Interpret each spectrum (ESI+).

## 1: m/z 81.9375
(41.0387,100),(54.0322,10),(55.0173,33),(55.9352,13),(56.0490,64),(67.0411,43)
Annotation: Formula: undetermined. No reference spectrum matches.

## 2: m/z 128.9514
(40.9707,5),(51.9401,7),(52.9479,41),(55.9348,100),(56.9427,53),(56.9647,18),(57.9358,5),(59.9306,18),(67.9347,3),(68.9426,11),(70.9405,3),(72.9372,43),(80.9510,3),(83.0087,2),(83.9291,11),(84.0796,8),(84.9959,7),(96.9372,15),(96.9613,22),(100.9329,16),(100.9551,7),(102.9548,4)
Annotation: Reads as inorganic or metal-containing ion. Estimated probability 0.80.

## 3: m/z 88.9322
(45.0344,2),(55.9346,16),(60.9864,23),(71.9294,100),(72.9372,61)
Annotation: Reads as inorganic or metal-containing ion. Estimated probability 0.80.

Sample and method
Species: Homo sapiens
Acquired on: 6545 Q-TOF LC/MS
Study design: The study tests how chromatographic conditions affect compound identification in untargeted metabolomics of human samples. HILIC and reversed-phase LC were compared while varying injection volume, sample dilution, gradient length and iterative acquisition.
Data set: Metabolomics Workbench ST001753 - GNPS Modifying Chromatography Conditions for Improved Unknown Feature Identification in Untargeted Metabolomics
